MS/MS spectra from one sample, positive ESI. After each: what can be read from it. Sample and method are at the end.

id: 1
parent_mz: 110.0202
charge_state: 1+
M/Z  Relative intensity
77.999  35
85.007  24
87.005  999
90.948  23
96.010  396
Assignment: Probably not a sample metabolite as such: magnesium adduct ion, MgC2H4N3O+. RT 37.4 min.

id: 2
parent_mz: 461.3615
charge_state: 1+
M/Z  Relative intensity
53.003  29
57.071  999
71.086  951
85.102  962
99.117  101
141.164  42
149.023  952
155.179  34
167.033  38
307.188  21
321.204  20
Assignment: [M+H]+ of C29H48O4; a weak lead is CC(C)CCCCCCCCOC(=O)c1ccccc1C(=O)OCCCCCCCC(C)C or something close to it. Likely class: Benzene and substituted derivatives. RT 37.5 min.
Annotated peaks: 149.023 = C8H5O3+; 141.164 = C10H21+; 99.117 = C7H15+; 85.102 = C6H13+; 71.086 = C5H11+; 57.071 = C4H9+
Ranked candidates for C29H48O4 [M+H]+: CC(C)CCCCCCCCOC(=O)c1ccccc1C(=O)OCCCCCCCC(C)C 0.16; 1-O-decyl 2-O-undecyl benzene-1,2-dicarboxylate, CCCCCCCCCCCOC(=O)c1ccccc1C(=O)OCCCCCCCCCC 0.08; CC(C)CCCCCCCCCCOC(=O)c1ccccc1C(=O)OCCCCCC(C)C 0.05; 1-O-decyl 2-O-(9-methyldecyl) benzene-1,2-dicarboxylate, CCCCCCCCCCOC(=O)c1ccccc1C(=O)OCCCCCCCCC(C)C 0.04; 2-O-(8-methylnonyl) 1-O-undecyl benzene-1,2-dicarboxylate, CCCCCCCCCCCOC(=O)c1ccccc1C(=O)OCCCCCCCC(C)C 0.03; something else 0.64

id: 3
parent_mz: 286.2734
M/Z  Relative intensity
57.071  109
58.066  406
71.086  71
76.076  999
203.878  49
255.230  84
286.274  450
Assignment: [M+H]+ of C17H35NO2; a weak lead is N-(2-hydroxypropyl)tetradecanamide, CCCCCCCCCCCCCC(=O)NCC(C)O or something close to it. Likely class: Fatty Acyls. RT 37.5 min.
Annotated peaks: 286.274 = C17H36NO2+ (precursor); 76.076 = C3H10NO+; 71.086 = C5H11+; 58.066 = C3H8N+; 57.071 = C4H9+
Ranked candidates for C17H35NO2 [M+H]+: N-(2-hydroxypropyl)tetradecanamide, CCCCCCCCCCCCCC(=O)NCC(C)O 0.35; something else 0.65

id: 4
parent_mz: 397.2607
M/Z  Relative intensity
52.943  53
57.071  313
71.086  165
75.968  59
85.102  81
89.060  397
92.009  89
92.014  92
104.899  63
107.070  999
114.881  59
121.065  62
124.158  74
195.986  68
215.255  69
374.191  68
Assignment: [M+H]+ of C19H40O6S; a weak lead is 2-(2-pentadecoxyethoxy)ethyl hydrogen sulfate, CCCCCCCCCCCCCCCOCCOCCOS(=O)(=O)O or something close to it. Likely class: Organic sulfuric acids and derivatives. RT 37.5 min.
Annotated peaks: 121.065 = C8H9O+; 107.070 = C4H11O3+; 89.060 = C4H9O2+; 85.102 = C6H13+; 71.086 = C5H11+; 57.071 = C4H9+
Ranked candidates for C19H40O6S [M+H]+: 2-(2-pentadecoxyethoxy)ethyl hydrogen sulfate, CCCCCCCCCCCCCCCOCCOCCOS(=O)(=O)O 0.66; something else 0.34

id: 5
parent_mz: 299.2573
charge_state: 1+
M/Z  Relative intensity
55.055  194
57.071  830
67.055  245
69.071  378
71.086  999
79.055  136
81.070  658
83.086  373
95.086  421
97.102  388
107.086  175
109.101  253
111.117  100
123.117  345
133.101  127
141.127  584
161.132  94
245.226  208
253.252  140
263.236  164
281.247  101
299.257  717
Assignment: Ion C18H35O3+, likely [M+H]+ of C18H34O3; structure open. RT 37.5 min.
Annotated peaks: 299.257 = C18H35O3+ (precursor); 245.226 = C18H29+ (3 H2O lost); 161.132 = C12H17+; 141.127 = C9H17O+; 133.101 = C10H13+; 123.117 = C9H15+; 111.117 = C8H15+; 109.101 = C8H13+; 107.086 = C8H11+; 97.102 = C7H13+; 95.086 = C7H11+; 83.086 = C6H11+; 81.070 = C6H9+; 79.055 = C6H7+; 71.086 = C5H11+; 69.071 = C5H9+; 67.055 = C5H7+; 57.071 = C4H9+; 55.055 = C4H7+
Ranked candidates for C18H34O3 [M+H]+: 9-Oxooctadecanoic acid, CCCCCCCCCC(=O)CCCCCCCC(=O)O 0.46; 10-Oxooctadecanoic acid, CCCCCCCCC(=O)CCCCCCCCC(=O)O 0.05; FA 18:1+1O, CCCCCCCCC1OC1CCCCCCCC(=O)O 0.04; something else 0.45

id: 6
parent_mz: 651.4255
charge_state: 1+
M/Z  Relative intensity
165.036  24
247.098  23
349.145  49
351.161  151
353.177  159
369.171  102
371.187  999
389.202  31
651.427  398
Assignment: Candidate ion formulas, none certain: C41H55N4O3+ (87% of fragment height). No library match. RT 37.6 min.

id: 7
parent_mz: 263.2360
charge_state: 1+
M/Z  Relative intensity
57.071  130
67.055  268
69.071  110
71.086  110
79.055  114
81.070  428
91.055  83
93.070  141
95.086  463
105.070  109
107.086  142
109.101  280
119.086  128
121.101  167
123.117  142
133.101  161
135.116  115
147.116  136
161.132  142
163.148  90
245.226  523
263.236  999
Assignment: Composition C18H31O+; not identified further. RT 37.6 min.
Annotated peaks: 263.236 = C18H31O+ (precursor); 163.148 = C12H19+; 161.132 = C12H17+; 147.116 = C11H15+; 135.116 = C10H15+; 133.101 = C10H13+; 123.117 = C9H15+; 121.101 = C9H13+; 119.086 = C9H11+; 109.101 = C8H13+; 107.086 = C8H11+; 105.070 = C8H9+; 95.086 = C7H11+; 93.070 = C7H9+; 91.055 = C7H7+; 81.070 = C6H9+; 79.055 = C6H7+; 71.086 = C5H11+; 69.071 = C5H9+; 67.055 = C5H7+; 57.071 = C4H9+

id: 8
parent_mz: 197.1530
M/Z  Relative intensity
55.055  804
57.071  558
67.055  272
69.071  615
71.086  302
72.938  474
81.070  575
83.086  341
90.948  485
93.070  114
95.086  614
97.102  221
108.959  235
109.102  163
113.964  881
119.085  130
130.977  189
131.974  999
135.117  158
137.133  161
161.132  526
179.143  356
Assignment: Tentative composition C12H21O2+. RT 37.6 min.
Annotated peaks: 179.143 = C12H19O+ (H2O lost); 161.132 = C12H17+ (2 H2O lost); 137.133 = C10H17+ (C2H4O2 lost); 135.117 = C10H15+ (C2H6O2 lost); 119.085 = C9H11+ (C3H10O2 lost); 109.102 = C8H13+ (C4H8O2 lost); 97.102 = C7H13+; 95.086 = C7H11+; 93.070 = C7H9+; 83.086 = C6H11+; 81.070 = C6H9+; 71.086 = C5H11+; 69.071 = C5H9+; 67.055 = C5H7+; 57.071 = C4H9+; 55.055 = C4H7+

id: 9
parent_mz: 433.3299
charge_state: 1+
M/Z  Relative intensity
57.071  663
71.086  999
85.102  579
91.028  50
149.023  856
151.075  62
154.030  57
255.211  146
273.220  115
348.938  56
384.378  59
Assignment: Ion C27H45O4+, likely [M+H]+ of C27H44O4; structure open. RT 37.6 min.
Annotated peaks: 255.211 = C19H27+; 151.075 = C9H11O2+; 149.023 = C8H5O3+; 85.102 = C6H13+; 71.086 = C5H11+; 57.071 = C4H9+
Ranked candidates for C27H44O4 [M+H]+: CC(C)CCCCCCCOC(=O)c1ccccc1C(=O)OCCCCCCC(C)C 0.14; 2-O-decyl 1-O-nonyl benzene-1,2-dicarboxylate, CCCCCCCCCCOC(=O)c1ccccc1C(=O)OCCCCCCCCC 0.09; something else 0.77

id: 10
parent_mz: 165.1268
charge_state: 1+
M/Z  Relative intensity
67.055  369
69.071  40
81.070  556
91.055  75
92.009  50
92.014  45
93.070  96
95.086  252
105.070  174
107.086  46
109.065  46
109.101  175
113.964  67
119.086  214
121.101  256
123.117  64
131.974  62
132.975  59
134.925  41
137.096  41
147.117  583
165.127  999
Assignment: Ion C11H17O+, likely [M+H]+ of C11H16O; structure open. RT 37.6 min.
Annotated peaks: 165.127 = C11H17O+ (precursor); 147.117 = C11H15+ (H2O lost); 137.096 = C9H13O+ (C2H4 lost); 123.117 = C9H15+ (C2H2O lost); 121.101 = C9H13+ (C2H4O lost); 119.086 = C9H11+ (C2H6O lost); 109.101 = C8H13+ (C3H4O lost); 109.065 = C7H9O+ (C4H8 lost); 107.086 = C8H11+ (C3H6O lost); 105.070 = C8H9+ (C3H8O lost); 95.086 = C7H11+ (C4H6O lost); 93.070 = C7H9+ (C4H8O lost); 91.055 = C7H7+ (C4H10O lost); 81.070 = C6H9+ (C5H8O lost); 69.071 = C5H9+ (C6H8O lost); 67.055 = C5H7+ (C6H10O lost)
Ranked candidates for C11H16O [M+H]+: bicyclo[5.3.1]undec-7-en-2-one, O=C1CCCCC2=CCCC1C2 0.10; something else 0.90

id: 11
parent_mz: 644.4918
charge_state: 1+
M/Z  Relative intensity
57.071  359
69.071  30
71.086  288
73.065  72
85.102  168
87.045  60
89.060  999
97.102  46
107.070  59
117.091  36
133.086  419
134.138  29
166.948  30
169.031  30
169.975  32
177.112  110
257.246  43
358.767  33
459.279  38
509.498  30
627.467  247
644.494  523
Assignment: [M+NH4]+ of C32H66O11; a weak lead is CCCCCCCCCCCCOCCOCCOCCOCCOCCOCCOCCOCCOCCOCCO or something close to it. RT 37.6 min.
Annotated peaks: 644.494 = C32H70NO11+ (precursor); 177.112 = C8H17O4+; 133.086 = C6H13O3+; 107.070 = C4H11O3+; 97.102 = C7H13+; 89.060 = C4H9O2+; 87.045 = C4H7O2+; 85.102 = C6H13+; 73.065 = C4H9O+; 71.086 = C5H11+; 57.071 = C4H9+
Ranked candidates for C32H66O11 [M+NH4]+: CCCCCCCCCCCCOCCOCCOCCOCCOCCOCCOCCOCCOCCOCCO 0.52; something else 0.48

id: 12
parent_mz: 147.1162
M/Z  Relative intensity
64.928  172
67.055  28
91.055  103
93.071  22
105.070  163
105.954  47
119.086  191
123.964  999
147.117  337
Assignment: Tentative composition C11H15+. Some main peaks are unassigned, so the spectrum may be mixed. RT 37.7 min.

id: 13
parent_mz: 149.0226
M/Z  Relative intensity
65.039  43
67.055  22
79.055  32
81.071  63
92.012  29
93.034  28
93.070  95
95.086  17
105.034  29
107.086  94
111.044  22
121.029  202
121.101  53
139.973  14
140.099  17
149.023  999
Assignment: Composition C8H5O3+; not identified further. Possibly formed in the source. RT 37.7 min.

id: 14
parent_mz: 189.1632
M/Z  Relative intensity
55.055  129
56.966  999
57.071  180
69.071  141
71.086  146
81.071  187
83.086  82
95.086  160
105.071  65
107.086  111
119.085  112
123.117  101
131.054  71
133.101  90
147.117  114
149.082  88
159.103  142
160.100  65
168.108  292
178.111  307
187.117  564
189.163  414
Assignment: Composition C14H21+; not identified further. Possibly formed in the source. Some main peaks are unassigned, so the spectrum may be mixed. RT 37.7 min.

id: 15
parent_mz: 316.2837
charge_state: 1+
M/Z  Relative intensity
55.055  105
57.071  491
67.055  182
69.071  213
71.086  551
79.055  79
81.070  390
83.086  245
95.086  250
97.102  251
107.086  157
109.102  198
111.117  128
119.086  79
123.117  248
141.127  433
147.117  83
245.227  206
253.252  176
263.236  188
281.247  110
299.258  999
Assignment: Ion C18H38NO3+, likely [M+NH4]+ of C18H34O3; structure open. RT 37.7 min.
Annotated peaks: 245.227 = C18H29+ (H9NO3 lost); 147.117 = C11H15+; 141.127 = C9H17O+; 123.117 = C9H15+; 119.086 = C9H11+; 111.117 = C8H15+; 109.102 = C8H13+; 107.086 = C8H11+; 97.102 = C7H13+; 95.086 = C7H11+; 83.086 = C6H11+; 81.070 = C6H9+; 79.055 = C6H7+; 71.086 = C5H11+; 69.071 = C5H9+; 67.055 = C5H7+; 57.071 = C4H9+; 55.055 = C4H7+
Ranked candidates for C18H34O3 [M+NH4]+: 10-Oxooctadecanoic acid, CCCCCCCCC(=O)CCCCCCCCC(=O)O 0.30; FA 18:1+1O, CCCCCCCCC1OC1CCCCCCCC(=O)O 0.11; something else 0.59

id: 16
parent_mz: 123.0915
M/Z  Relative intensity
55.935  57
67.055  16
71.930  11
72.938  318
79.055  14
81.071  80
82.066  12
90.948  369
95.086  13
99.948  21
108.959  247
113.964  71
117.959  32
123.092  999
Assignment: Reads as inorganic or metal-containing ion. This scan alone may not settle the call. RT 37.7 min.

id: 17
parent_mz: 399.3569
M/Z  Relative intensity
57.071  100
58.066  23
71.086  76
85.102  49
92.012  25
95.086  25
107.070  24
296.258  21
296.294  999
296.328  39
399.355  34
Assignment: Composition C23H47N2O3+; not identified further. RT 37.7 min.

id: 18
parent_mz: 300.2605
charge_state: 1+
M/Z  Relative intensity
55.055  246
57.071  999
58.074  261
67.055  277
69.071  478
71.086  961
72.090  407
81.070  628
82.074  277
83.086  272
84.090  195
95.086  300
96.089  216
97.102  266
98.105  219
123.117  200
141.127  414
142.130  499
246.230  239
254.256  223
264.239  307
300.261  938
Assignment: Ion C18H35O3+, likely [M+H]+ of C18H34O3; structure open. The selected precursor is its M+1 isotope peak. RT 37.7 min.

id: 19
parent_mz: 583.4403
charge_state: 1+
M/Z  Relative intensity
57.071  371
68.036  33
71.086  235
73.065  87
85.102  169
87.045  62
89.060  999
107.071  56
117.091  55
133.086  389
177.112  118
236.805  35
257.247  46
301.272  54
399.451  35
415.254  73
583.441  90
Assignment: Likely Polidocanol, CCCCCCCCCCCCOCCOCCOCCOCCOCCOCCOCCOCCOCCO or a close isomer (C30H62O10, [M+H]+). RT 37.7 min.
Annotated peaks: 583.441 = C30H63O10+ (precursor); 177.112 = C8H17O4+; 133.086 = C6H13O3+; 117.091 = C6H13O2+; 107.071 = C4H11O3+; 89.060 = C4H9O2+; 87.045 = C4H7O2+; 85.102 = C6H13+; 73.065 = C4H9O+; 71.086 = C5H11+; 57.071 = C4H9+
Ranked candidates for C30H62O10 [M+H]+: Polidocanol, CCCCCCCCCCCCOCCOCCOCCOCCOCCOCCOCCOCCOCCO 0.86; something else 0.14

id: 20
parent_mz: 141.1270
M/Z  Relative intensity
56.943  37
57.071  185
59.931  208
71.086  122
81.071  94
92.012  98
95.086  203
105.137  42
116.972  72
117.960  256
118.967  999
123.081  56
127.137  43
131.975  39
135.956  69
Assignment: Tentative composition C9H17O+. Some main peaks are unassigned, so the spectrum may be mixed. RT 37.8 min.

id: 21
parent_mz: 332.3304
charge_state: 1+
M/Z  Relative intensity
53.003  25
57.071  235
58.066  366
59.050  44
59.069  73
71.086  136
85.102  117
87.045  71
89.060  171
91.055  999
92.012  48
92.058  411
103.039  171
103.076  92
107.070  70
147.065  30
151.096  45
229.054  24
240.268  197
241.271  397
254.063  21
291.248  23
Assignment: Likely Benzyl-dimethyl-tetradecylammonium, CCCCCCCCCCCCCC[N+](C)(C)Cc1ccccc1 or a close isomer (C23H42N, [M]+). Likely class: Benzene and substituted derivatives. RT 37.8 min.
Annotated peaks: 240.268 = C16H34N+ (C7H8 lost); 91.055 = C7H7+; 85.102 = C6H13+; 71.086 = C5H11+; 58.066 = C3H8N+; 57.071 = C4H9+
Ranked candidates for C23H42N [M]+: Benzyl-dimethyl-tetradecylammonium, CCCCCCCCCCCCCC[N+](C)(C)Cc1ccccc1 0.80; something else 0.20

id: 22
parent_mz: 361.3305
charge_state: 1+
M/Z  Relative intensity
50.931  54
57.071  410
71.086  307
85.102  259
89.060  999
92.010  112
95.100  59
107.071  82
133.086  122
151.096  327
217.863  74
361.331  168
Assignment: [M+H]+ of C21H44O4; a weak lead is 2-[2-(2-pentadecoxyethoxy)ethoxy]ethanol, CCCCCCCCCCCCCCCOCCOCCOCCO or something close to it. Likely class: Organooxygen compounds. RT 37.9 min.
Annotated peaks: 361.331 = C21H45O4+ (precursor); 151.096 = C6H15O4+; 107.071 = C4H11O3+; 85.102 = C6H13+; 71.086 = C5H11+; 57.071 = C4H9+
Ranked candidates for C21H44O4 [M+H]+: 2-[2-(2-pentadecoxyethoxy)ethoxy]ethanol, CCCCCCCCCCCCCCCOCCOCCOCCO 0.38; something else 0.62

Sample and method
Instrument: Q Exactive
Method: iterative inclusion list acquisition
Material: sewage sludge
Dataset: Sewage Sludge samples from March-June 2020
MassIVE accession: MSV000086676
